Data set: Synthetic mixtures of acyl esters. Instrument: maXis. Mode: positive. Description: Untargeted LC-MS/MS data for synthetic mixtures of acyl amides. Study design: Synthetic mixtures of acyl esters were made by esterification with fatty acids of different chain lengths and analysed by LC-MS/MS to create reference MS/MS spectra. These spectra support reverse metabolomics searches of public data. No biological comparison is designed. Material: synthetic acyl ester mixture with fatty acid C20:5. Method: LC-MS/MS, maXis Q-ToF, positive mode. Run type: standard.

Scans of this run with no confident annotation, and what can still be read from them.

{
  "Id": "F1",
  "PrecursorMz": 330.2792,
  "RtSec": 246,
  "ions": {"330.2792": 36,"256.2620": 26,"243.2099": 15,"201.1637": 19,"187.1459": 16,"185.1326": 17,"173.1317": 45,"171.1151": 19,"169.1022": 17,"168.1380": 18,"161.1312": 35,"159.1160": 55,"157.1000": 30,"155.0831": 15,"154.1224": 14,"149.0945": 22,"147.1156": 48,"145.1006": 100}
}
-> Peaks explained: 159.1160 C12H15+, 147.1156 C11H15+. Ion formula probably C22H36NO+. Confidence 0.89.
Ranked candidates for C22H35NO [M+H]+: 0.12 CC12CCC(O)CC1=CCC1C2CCC2(C)C(C3CCN3)CCC12; 0.08 CCC12CCC3C(CC=C4CCCCC43C)C1CCC2NC(C)=O; 0.07 CC1C2CCC3C4CC=C5CC(O)CCC5(C)C4CCC32CN1C; 0.06 CC12CCC(O)CC1=CCC1C2CCC2(C)C(NC3CC3)CCC12; 0.67 none of these

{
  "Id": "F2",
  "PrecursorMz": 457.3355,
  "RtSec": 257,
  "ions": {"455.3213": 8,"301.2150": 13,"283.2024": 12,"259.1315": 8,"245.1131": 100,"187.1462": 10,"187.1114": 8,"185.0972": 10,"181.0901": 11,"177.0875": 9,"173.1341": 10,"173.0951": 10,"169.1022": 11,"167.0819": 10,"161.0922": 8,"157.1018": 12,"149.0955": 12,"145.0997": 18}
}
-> Fragments with one fitting formula: 161.0922 C6H13N2O3+. No confident formula. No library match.

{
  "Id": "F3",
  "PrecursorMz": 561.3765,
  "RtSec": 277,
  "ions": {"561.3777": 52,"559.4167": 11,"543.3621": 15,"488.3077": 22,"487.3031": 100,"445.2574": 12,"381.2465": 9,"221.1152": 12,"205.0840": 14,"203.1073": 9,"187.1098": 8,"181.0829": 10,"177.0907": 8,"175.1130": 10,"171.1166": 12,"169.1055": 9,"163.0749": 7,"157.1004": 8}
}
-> Assigned ions: 543.3621 C31H52NaO6+, 487.3031 C27H44NaO6+, 221.1152 C11H18NaO3+, 205.0840 C10H14NaO3+. Ion formula probably C31H54NaO7+. Confidence 0.53.

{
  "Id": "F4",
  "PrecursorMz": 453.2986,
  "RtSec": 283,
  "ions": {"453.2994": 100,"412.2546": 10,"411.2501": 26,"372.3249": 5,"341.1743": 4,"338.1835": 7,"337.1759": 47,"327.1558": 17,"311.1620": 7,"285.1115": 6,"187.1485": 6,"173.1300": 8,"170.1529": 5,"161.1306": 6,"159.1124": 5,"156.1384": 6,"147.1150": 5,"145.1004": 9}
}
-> Neutral losses: C3H6 to 411.2501. Fragments with one fitting formula: 159.1124 C7H15N2O2+, 156.1384 C9H18NO+. No confident formula. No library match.

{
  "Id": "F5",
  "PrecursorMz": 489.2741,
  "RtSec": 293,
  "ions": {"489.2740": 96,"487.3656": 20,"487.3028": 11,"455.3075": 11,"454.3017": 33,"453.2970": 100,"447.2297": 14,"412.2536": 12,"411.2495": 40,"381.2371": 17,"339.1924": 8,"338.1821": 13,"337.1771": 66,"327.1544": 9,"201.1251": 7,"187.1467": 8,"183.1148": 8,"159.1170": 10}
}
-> Neutral losses: HCl to 453.2970. Fragments with one fitting formula: 159.1170 C12H15+. No confident formula. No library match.

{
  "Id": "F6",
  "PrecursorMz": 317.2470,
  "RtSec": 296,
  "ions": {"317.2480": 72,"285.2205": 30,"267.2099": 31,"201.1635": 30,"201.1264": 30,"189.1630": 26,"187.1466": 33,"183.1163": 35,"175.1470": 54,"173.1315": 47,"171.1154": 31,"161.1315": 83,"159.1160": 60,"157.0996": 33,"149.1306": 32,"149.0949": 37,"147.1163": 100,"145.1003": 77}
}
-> Neutral losses: CH4O to 285.2205. Main product ions: 175.1470 C13H19+, 161.1315 C12H17+, 159.1160 C12H15+, 147.1163 C11H15+. A weak lead: FA 20:5 methyl ester, C21H32O2, [M+H]+. Confidence 0.66.

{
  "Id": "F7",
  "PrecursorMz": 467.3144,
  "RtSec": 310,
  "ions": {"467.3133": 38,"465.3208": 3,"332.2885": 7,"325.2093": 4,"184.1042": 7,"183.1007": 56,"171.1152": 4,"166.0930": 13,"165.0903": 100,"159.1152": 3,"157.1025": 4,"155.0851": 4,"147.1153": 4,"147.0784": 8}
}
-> Likely CCC=CCC=CCC=CCC=CCC=CCCCC(=O)OC(CCCCC)CC(=O)O or a close isomer (C28H44O4, [M+Na]+). Another ion of the same compound would help confirm this. Confidence 0.71.

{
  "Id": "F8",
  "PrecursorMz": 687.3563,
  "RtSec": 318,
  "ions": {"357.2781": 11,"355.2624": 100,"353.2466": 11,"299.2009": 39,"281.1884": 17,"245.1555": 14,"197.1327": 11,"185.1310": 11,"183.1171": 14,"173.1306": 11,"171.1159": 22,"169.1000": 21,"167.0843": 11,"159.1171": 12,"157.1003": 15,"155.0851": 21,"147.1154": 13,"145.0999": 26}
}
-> Fragments with one fitting formula: 171.1159 C13H15+, 159.1171 C12H15+, 155.0851 C12H11+. No confident formula. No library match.

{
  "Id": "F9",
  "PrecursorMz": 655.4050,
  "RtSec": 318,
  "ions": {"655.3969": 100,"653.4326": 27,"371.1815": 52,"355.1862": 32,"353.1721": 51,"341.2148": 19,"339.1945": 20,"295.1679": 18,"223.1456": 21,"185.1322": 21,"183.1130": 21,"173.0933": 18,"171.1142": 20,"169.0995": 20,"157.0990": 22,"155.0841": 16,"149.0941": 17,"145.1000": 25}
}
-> No confident formula. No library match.

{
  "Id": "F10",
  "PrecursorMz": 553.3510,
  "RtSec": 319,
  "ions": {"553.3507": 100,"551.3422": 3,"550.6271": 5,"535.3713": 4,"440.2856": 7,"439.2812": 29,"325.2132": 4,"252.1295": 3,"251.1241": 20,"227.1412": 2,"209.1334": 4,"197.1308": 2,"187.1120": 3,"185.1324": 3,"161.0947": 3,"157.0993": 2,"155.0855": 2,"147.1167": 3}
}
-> Main product ions: 439.2812 C26H40NaO4+, 325.2132 C20H30NaO2+, 251.1241 C12H20NaO4+, 187.1120 C13H15O+, 185.1324 C14H17+, 147.1167 C11H15+. Ion formula probably C32H50NaO6+. Confidence 0.53.

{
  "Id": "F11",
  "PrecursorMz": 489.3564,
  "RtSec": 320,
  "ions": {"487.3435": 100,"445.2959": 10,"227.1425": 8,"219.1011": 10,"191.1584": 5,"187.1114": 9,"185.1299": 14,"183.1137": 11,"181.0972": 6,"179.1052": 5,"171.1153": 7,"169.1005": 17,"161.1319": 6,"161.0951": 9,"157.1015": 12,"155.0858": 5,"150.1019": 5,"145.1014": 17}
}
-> Fragments with one fitting formula: 161.1319 C12H17+, 155.0858 C12H11+, 150.1019 C8H12N3+. No confident formula. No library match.

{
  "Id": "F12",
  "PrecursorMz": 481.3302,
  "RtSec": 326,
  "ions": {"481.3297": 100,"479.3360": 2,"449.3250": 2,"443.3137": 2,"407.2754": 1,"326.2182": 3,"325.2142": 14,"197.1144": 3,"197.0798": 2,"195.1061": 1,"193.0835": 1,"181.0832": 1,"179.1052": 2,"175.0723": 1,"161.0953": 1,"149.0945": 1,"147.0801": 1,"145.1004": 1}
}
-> C29H46NaO4+; most likely C29H46O4 as [M+Na]+. No structure assigned. Class: Fatty Acyls. Another ion of the same compound would help confirm this. Confidence 0.85.

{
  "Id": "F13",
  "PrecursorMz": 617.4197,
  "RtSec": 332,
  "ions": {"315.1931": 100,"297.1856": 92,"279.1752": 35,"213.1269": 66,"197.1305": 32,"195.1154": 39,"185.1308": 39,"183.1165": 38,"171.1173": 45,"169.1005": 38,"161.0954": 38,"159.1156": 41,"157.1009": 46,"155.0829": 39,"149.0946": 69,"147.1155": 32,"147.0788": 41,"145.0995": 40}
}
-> Fragments with one fitting formula: 171.1173 C13H15+. No confident formula. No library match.

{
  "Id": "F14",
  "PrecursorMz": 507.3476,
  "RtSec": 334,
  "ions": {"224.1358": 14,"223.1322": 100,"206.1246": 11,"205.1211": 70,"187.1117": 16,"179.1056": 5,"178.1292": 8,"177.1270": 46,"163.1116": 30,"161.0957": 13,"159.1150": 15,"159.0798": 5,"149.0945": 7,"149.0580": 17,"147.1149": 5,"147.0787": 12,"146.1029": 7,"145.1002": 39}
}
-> Fragment formulas: 223.1322 C13H19O3+, 205.1211 C13H17O2+. Ion formula probably C33H47O4+. Confidence 0.53.

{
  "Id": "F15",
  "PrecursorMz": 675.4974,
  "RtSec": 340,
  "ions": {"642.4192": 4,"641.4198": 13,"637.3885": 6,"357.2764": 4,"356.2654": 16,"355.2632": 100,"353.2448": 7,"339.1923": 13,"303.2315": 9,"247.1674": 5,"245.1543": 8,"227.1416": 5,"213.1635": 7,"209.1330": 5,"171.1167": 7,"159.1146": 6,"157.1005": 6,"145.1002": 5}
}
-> Assigned ions: 355.2632 C24H35O2+, 303.2315 C20H31O2+, 245.1543 C16H21O2+, 227.1416 C16H19O+, 213.1635 C16H21+, 171.1167 C13H15+. Ion formula probably C44H67O5+. Confidence 0.55.

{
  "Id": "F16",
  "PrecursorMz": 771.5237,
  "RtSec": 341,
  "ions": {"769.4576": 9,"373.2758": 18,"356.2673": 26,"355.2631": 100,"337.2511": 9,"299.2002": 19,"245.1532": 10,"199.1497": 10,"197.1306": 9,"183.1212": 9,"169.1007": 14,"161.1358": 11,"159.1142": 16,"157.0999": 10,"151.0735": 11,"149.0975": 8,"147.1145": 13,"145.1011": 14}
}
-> No confident formula. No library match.

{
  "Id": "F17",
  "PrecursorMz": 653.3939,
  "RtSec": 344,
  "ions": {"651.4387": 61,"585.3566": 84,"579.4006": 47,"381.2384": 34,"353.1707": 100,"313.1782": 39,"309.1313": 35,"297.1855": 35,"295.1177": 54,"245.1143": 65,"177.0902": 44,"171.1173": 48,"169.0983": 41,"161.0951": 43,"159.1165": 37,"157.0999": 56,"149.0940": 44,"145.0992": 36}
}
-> Fragments with one fitting formula: 171.1173 C13H15+, 159.1165 C12H15+. No confident formula. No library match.

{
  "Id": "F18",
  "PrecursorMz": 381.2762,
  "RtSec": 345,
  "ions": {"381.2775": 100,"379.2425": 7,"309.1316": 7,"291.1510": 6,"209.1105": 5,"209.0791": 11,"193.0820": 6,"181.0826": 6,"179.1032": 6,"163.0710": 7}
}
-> Ion formula probably C24H38NaO2+. Another ion of the same compound would help confirm this.

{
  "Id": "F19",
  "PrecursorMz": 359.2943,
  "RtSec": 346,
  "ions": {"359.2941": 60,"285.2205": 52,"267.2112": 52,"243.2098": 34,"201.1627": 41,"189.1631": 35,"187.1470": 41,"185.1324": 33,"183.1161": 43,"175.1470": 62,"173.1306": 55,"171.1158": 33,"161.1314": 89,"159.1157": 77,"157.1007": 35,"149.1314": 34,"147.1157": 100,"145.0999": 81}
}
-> Fragments: 161.1314 C12H17+, 147.1157 C11H15+. Ion formula probably C24H39O2+. Confidence 0.80.

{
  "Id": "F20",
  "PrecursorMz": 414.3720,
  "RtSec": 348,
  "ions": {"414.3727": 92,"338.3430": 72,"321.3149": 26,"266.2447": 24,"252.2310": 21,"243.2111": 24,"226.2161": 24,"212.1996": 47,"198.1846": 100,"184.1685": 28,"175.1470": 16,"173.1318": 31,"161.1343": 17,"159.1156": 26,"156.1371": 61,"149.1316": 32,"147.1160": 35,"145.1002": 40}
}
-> Fragments with one fitting formula: 173.1318 C13H17+, 149.1316 C11H17+, 147.1160 C11H15+. No confident formula. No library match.

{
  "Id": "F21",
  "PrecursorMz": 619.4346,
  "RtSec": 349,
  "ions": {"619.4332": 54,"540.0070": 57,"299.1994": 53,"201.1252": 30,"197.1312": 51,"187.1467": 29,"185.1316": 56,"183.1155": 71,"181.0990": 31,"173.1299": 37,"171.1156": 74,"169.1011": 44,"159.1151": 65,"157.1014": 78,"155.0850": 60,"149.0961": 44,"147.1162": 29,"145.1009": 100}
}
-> Main product ions: 183.1155 C14H15+, 171.1156 C13H15+. C40H59O5+; most likely C40H58O5 as [M+H]+. No structure assigned. Confidence 0.81.

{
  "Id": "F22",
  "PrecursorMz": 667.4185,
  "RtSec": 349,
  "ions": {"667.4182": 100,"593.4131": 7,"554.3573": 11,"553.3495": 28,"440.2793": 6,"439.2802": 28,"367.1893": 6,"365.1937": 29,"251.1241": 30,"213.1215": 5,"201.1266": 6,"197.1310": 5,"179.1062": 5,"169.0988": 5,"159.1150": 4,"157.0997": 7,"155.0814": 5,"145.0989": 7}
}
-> Fragment formulas: 439.2802 C26H40NaO4+, 367.1893 C23H27O4+, 251.1241 C12H20NaO4+, 201.1266 C14H17O+. Ion formula probably C38H60NaO8+. Confidence 0.61.

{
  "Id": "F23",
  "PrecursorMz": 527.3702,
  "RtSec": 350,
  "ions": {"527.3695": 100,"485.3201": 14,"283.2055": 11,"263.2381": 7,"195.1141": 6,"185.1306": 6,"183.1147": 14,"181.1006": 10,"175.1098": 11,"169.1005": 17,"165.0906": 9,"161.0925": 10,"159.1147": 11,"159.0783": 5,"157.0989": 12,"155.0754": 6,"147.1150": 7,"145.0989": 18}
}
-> No confident formula. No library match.

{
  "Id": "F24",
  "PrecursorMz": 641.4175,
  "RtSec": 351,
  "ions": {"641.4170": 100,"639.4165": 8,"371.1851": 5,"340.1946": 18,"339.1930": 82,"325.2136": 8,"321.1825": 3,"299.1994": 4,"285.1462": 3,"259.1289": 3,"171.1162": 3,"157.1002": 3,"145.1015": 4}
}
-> C40H58NaO5+; most likely C40H58O5 as [M+Na]+. No structure assigned. Another ion of the same compound would help confirm this. Confidence 0.77.

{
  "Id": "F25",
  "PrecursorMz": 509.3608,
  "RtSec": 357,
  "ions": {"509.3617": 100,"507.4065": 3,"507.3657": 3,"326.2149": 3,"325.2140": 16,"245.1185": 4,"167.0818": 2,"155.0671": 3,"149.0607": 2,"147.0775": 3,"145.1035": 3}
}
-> Likely CCC=CCC=CCC=CCC=CCC=CCCCC(=O)OC(CCCCCCCC)CC(=O)O or a close isomer (C31H50O4, [M+Na]+). Class: Fatty Acyls. Another ion of the same compound would help confirm this. Confidence 0.78.
